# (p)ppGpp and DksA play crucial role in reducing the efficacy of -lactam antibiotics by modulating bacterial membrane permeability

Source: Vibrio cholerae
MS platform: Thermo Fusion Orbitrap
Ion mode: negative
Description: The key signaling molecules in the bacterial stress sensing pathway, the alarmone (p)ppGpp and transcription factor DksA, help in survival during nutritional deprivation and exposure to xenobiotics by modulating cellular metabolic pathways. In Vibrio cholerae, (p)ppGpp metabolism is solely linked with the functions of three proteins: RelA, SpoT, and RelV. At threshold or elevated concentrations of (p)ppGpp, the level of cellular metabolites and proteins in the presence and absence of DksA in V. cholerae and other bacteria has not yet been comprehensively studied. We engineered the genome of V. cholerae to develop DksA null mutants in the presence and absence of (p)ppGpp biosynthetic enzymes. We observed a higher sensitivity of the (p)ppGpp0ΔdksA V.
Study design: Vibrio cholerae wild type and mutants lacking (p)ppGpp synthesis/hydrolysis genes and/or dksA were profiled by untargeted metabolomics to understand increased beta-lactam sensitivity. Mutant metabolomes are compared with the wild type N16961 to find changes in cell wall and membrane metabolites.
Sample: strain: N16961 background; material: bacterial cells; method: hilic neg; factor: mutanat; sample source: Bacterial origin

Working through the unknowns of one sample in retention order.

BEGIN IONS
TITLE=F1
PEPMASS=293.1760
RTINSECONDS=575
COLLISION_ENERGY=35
86.9772 23
96.9691 60
137.9368 24
144.9061 22
189.1362 22
220.1467 59 C14H20O2-•
221.1545 100 C14H21O2-
236.1048 58 C13H16O4-•
END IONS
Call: Ion formula C17H25O4-; adduct and structure open. This scan alone may not settle the call. Confidence 0.98.

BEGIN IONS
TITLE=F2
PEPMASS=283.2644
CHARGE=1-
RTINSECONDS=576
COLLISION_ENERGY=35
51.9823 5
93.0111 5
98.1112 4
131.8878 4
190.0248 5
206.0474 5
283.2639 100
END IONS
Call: Tentative composition C18H35O2-.

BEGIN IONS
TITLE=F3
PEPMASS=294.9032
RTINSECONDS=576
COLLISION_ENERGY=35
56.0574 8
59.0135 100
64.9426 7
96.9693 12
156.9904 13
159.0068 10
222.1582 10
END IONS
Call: Reads as salt cluster ion (C4H6O8ClK2-). Confidence 0.97.

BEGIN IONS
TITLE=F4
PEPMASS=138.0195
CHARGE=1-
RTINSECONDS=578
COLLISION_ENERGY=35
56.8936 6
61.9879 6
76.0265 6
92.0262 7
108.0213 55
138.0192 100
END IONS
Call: Ion formula C6H4NO3-; adduct and structure open.

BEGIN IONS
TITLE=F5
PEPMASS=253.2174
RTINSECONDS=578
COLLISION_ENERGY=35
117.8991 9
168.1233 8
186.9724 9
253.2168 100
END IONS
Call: Tentative composition C16H29O2-.

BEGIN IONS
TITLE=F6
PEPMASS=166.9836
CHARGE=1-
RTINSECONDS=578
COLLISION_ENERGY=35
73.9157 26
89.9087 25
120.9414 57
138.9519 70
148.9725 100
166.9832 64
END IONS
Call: Reads as inorganic or metal-containing ion. Confidence 0.65.

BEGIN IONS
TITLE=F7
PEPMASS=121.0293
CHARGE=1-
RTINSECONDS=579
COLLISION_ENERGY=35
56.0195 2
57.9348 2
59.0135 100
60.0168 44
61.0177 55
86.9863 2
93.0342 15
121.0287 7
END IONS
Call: Ion C7H5O2-, likely [M-H]- of C7H6O2; structure open.

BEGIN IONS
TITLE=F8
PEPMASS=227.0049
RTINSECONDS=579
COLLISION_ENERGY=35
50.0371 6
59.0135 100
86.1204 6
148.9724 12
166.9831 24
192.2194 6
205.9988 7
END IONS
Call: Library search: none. Candidate ion formulas, none certain: C6H11O5S2-, score 0.13. The spectrum may be mixed.

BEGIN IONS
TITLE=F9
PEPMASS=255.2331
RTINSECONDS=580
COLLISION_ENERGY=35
59.0135 100 C2H3O2-
155.0492 2
156.9904 5
255.2327 87 precursor
END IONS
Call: Ion C16H31O2-, likely [M-H]- of C16H32O2; structure open. Confidence 0.72.
Chance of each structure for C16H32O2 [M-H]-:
tetradecan-7-yl acetate, CCCCCCCC(CCCCCC)OC(C)=O, p=9%
tetradecan-2-yl acetate, CCCCCCCCCCCCC(C)OC(C)=O, p=8%
tetradecan-6-yl acetate, CCCCCCCCC(CCCCC)OC(C)=O, p=7%
tetradecan-4-yl acetate, CCCCCCCCCCC(CCC)OC(C)=O, p=5%
something else, p=71%

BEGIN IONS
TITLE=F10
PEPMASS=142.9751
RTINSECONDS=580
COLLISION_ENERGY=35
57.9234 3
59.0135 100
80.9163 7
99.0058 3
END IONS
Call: Tentative composition C2H4ClO5-. This ion alone may not settle the call. Confidence 0.73. The spectrum may be mixed.

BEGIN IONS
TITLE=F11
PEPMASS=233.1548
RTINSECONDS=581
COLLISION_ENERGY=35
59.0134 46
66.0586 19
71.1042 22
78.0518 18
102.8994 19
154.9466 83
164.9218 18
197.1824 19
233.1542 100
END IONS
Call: Ion formula C15H21O2-; adduct and structure open. This scan alone may not settle the call. Some main peaks are unassigned, so the spectrum may be mixed.

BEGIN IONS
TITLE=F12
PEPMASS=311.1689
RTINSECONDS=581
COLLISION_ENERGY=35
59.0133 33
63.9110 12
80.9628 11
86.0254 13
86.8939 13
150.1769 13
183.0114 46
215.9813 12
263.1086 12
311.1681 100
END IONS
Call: Tentative composition C17H27O3S-. This scan alone may not settle the call. The spectrum may be mixed.

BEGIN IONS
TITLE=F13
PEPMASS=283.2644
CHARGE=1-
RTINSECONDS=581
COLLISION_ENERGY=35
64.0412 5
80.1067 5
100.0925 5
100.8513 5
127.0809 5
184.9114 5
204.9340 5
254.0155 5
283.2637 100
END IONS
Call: Tentative composition C18H35O2-.

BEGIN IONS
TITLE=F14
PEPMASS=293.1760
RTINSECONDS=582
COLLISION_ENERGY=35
52.0735 15
55.9334 15
76.0064 18
90.9964 16
96.9691 33
110.9112 19
134.0331 17
134.9707 17
220.1462 47 C14H20O2-•
221.1544 100 C14H21O2-
236.1051 48 C13H16O4-•
END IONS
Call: Ion formula C17H25O4-; adduct and structure open. This scan alone may not settle the call. Confidence 0.98.

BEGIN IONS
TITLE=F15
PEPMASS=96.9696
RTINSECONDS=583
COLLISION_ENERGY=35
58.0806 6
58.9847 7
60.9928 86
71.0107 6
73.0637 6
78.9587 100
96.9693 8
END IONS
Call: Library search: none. No confident formula. Losses from the precursor: H2O to 78.9587, HCl to 60.9928.

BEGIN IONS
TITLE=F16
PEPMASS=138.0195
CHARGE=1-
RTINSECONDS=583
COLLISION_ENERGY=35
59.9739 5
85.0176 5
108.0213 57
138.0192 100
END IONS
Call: Ion C6H4NO3-, likely [M-H]- of C6H5NO3; structure open.

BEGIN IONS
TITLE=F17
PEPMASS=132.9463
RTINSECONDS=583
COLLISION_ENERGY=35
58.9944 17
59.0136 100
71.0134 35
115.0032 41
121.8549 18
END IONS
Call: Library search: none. No confident formula.

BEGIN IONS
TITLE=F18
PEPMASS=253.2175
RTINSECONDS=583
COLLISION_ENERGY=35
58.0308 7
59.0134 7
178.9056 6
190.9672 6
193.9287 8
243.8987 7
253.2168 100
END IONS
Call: Tentative composition C16H29O2-. This scan alone may not settle the call.

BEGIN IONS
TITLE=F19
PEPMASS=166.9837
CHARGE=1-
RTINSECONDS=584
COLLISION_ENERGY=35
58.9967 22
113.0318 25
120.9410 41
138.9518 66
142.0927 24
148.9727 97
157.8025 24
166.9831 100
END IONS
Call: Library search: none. No confident formula. Losses from the precursor: H2O to 148.9727, C2H4 to 138.9518, C2H6O to 120.9410.

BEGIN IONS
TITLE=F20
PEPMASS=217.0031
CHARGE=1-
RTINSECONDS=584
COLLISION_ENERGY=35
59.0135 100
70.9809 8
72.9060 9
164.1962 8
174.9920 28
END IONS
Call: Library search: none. No confident formula. Losses from the precursor: C2H2O to 174.9920.

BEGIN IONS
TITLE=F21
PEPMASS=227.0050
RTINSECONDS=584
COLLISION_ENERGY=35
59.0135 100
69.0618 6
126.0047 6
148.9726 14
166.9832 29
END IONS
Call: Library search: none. Candidate ion formulas, none certain: C6H11O5S2-, score 0.09. The spectrum may be mixed.

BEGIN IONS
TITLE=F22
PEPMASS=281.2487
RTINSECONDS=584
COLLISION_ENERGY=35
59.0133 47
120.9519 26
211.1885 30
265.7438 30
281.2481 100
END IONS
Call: Tentative composition C18H33O2-.

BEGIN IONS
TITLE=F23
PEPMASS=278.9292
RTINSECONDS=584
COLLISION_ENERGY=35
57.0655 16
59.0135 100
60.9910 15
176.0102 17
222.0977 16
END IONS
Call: Reads as salt cluster ion (C4H6O8ClNaK-). This scan alone may not settle the call. Confidence 0.95.

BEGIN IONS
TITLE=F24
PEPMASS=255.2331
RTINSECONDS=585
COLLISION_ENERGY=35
59.0135 100 C2H3O2-
59.9172 2
60.0168 3
61.0105 2
85.0769 2
116.9717 4
141.1615 3
156.9903 4
255.2327 88 precursor
END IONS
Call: Ion formula C16H31O2-; adduct and structure open. This scan alone may not settle the call. Confidence 0.98.
Chance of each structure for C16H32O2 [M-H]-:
Tetradecyl acetate, CCCCCCCCCCCCCCOC(C)=O, p=22%
tetradecan-2-yl acetate, CCCCCCCCCCCCC(C)OC(C)=O, p=4%
tetradecan-6-yl acetate, CCCCCCCCC(CCCCC)OC(C)=O, p=3%
something else, p=71%

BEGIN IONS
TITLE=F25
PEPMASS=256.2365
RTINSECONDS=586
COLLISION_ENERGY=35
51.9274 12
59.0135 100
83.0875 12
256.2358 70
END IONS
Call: Ion formula C16H31O2-; adduct and structure open. What was isolated is the M+1 isotope of that ion. Confidence 0.96.
